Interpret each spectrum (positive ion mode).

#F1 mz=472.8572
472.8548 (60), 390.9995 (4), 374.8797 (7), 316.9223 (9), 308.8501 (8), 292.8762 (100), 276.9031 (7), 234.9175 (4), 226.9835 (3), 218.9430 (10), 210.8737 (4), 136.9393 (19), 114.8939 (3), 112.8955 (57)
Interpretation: Likely inorganic or metal-containing ion. Retention 24 s.

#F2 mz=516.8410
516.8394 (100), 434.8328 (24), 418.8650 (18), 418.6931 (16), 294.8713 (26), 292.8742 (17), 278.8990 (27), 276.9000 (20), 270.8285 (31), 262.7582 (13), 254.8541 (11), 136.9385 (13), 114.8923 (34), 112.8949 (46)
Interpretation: Likely inorganic or metal-containing ion. Retention 24 s.

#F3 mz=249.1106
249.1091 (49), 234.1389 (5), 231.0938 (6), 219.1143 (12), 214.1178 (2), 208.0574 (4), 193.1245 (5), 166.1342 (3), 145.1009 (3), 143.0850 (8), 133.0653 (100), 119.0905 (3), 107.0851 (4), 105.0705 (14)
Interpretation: Ranked ion formulas (unconfirmed): C12H16F3O2+ 0.09. Low-mass fragments fit 143.0850 C11H11+, 105.0705 C8H9+. Retention 76 s.

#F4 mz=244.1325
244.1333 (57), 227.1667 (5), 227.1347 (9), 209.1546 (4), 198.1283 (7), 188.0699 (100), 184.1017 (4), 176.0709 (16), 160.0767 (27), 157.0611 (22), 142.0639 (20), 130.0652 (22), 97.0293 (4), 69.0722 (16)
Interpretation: C15H18NO2+; most likely C15H17NO2 as [M+H]+. No structure assigned. Class: Indoles and derivatives. Retention 30 s.
Annotated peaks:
- 97.0293 C5H5O2+
- 130.0652 C9H8N+
- 142.0639 C10H8N+
- 160.0767 C10H10NO+ (C5H8O lost)
- 176.0709 C10H10NO2+ (C5H8 lost)
- 188.0699 C11H10NO2+ (C4H8 lost)
- 198.1283 C14H16N+ (CH2O2 lost)
- 244.1333 C15H18NO2+ (precursor)

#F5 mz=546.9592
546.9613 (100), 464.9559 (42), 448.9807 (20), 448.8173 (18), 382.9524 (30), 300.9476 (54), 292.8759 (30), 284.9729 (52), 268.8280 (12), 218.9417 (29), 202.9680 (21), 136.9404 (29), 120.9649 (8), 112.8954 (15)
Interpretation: Likely inorganic or metal-containing ion. Retention 27 s.

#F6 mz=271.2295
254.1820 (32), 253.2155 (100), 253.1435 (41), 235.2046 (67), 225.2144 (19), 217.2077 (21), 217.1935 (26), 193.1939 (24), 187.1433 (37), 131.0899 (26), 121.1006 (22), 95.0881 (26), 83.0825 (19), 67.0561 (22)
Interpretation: Ion formula C16H31O3+; adduct and structure open. This scan alone may not settle the call. Retention 48 s.

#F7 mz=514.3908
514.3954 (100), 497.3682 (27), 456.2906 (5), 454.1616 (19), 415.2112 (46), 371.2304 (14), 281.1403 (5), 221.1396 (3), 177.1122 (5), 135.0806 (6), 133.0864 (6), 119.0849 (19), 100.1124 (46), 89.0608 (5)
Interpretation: Low-mass fragments fit 100.1124 C6H14N+, 89.0608 C4H9O2+. Retention 54 s.

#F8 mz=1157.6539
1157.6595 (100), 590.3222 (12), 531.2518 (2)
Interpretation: Ion formula probably C60H100N2NaO14P2+. This ion alone may not settle the call. Retention 75 s.

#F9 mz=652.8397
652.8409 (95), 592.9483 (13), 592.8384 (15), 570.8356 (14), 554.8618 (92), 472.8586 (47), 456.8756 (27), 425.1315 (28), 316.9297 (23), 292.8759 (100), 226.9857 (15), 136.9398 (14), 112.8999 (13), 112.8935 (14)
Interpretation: Likely inorganic or metal-containing ion. This scan alone may not settle the call. Retention 27 s.

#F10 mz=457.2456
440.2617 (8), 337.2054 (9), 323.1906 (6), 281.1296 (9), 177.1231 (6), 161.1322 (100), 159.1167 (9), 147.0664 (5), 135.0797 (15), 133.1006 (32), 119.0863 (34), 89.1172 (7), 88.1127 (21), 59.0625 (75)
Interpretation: Low-mass fragments fit 161.1322 C12H17+, 159.1167 C12H15+, 119.0863 C9H11+, 88.1127 C5H14N+. Retention 54 s.

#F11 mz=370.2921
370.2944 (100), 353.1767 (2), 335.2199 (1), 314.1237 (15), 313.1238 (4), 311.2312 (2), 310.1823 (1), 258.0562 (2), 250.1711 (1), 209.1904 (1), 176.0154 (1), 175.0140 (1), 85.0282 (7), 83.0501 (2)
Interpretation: Low-mass fragments fit 85.0282 C4H5O2+, 83.0501 C5H7O+. Retention 48 s.

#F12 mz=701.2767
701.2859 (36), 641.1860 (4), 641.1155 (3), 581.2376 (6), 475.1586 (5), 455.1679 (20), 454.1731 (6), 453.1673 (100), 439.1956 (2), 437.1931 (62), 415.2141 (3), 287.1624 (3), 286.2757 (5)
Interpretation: Ranked ion formulas (unconfirmed): C45H35F2N4O2+ 0.37. Retention 37 s.

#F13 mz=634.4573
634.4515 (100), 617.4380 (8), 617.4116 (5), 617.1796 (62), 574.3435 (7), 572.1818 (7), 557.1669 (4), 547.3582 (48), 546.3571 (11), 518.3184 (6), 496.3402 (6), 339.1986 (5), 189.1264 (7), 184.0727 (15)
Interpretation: Ion formula probably C33H64NO10+. Retention 93 s.

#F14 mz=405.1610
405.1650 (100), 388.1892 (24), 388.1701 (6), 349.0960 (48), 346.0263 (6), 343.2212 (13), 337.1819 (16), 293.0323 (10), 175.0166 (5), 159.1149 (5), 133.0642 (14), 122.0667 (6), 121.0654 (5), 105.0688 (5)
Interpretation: Precursor loses C4H8 to 349.0960. Low-mass fragments fit 121.0654 C8H9O+. Retention 61 s.

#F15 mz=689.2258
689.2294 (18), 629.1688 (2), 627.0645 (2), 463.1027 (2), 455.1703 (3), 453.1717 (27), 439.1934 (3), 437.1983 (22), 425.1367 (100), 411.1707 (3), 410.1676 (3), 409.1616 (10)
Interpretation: Ranked ion formulas (unconfirmed): C37H37O13+ 0.22. Retention 34 s.

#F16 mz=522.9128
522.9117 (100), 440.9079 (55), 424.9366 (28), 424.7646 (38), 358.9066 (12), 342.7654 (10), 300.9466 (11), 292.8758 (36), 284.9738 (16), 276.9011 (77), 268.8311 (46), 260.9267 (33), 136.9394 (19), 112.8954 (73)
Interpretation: Likely inorganic or metal-containing ion. Retention 25 s.

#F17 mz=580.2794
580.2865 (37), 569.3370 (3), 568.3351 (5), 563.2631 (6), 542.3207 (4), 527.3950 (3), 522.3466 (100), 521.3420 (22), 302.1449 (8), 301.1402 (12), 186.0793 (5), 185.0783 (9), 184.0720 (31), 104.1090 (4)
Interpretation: Ion formula probably C26H49KNNaO7P+. This ion alone may not settle the call. Some main peaks are unassigned, so the spectrum may be mixed. Retention 70 s.

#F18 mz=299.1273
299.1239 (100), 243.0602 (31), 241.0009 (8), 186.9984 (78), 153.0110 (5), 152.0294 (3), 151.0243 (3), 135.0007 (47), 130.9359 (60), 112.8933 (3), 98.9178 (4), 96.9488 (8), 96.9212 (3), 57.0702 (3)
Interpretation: C12H28O2PS2+; most likely C12H27O2PS2 as [M+H]+. No structure assigned. Retention 22 s.

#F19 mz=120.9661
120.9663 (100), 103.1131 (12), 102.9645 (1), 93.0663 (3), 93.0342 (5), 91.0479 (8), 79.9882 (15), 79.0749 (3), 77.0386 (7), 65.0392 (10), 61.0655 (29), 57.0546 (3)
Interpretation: No confident match or formula. Retention 28 s.

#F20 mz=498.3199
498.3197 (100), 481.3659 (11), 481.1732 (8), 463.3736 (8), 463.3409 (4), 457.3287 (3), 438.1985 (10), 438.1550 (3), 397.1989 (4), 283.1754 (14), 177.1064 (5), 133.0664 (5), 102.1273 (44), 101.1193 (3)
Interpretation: Low-mass fragments fit 102.1273 C6H16N+. Retention 54 s.

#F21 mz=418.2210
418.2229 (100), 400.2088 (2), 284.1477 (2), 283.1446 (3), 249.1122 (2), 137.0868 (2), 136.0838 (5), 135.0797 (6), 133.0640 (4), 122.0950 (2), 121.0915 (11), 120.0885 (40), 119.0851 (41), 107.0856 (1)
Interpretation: Ranked ion formulas (unconfirmed): C18H32N3O8+ 0.11. Low-mass fragments fit 119.0851 C9H11+. Retention 46 s.

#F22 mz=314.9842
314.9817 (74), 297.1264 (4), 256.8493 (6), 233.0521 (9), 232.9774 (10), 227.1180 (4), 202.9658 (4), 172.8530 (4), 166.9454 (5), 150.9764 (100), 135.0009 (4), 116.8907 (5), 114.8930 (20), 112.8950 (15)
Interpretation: Likely inorganic or metal-containing ion. Retention 23 s.

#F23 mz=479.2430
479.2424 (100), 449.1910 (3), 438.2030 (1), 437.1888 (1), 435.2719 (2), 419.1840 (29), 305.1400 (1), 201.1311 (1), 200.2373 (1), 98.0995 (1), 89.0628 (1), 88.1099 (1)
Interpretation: Ion formula probably C27H36NaO6+. This scan alone may not settle the call. Retention 67 s.
Annotated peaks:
- 419.1840 C24H28NaO5+ (C3H8O lost)
- 449.1910 C25H30NaO6+ (C2H6 lost)
- 479.2424 C27H36NaO6+ (precursor)

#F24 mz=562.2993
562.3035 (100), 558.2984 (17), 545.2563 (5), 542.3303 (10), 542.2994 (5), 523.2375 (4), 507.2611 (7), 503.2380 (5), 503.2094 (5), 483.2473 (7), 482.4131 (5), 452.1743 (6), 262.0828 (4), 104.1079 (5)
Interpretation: Low-mass fragments fit 104.1079 C5H14NO+. Retention 79 s.

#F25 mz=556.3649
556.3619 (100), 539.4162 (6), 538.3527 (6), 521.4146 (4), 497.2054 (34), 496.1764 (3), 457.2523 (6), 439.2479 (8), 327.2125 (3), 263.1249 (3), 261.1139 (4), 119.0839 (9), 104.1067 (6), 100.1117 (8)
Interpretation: Precursor loses H2O to 538.3527. Low-mass fragments fit 104.1067 C5H14NO+, 100.1117 C6H14N+. Retention 65 s.

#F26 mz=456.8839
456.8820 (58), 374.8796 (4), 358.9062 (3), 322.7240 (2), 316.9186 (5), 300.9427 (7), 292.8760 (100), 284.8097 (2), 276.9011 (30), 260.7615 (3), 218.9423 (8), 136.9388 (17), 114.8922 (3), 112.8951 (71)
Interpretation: Likely inorganic or metal-containing ion. Retention 24 s.

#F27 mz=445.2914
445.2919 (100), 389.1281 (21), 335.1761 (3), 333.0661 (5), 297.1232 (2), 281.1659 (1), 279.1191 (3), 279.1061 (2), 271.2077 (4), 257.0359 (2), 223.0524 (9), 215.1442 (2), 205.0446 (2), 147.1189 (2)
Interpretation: Ion formula probably C22H46KO6+. This ion alone may not settle the call. Retention 104 s.

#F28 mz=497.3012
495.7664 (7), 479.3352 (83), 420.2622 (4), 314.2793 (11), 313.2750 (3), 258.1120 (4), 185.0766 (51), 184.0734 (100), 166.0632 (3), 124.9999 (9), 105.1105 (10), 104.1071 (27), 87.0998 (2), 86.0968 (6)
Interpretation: Ion formula probably C22H46N2O8P+. Class: Glycerophospholipids. Retention 94 s.
Annotated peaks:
- 86.0968 C5H12N+
- 104.1071 C5H14NO+
- 124.9999 C2H6O4P+
- 184.0734 C5H15NO4P+

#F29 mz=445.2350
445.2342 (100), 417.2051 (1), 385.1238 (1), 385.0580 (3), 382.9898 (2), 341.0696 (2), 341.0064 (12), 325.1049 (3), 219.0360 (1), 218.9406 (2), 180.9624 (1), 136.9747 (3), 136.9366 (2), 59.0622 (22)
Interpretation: Ion formula C24H33N2O6+; adduct and structure open. This ion alone may not settle the call. Retention 29 s.

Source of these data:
Species: Mus musculus
Material: plasma
Treatment: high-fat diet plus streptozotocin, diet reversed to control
Strain: C57BL/6
Time: 24 weeks of age
Title: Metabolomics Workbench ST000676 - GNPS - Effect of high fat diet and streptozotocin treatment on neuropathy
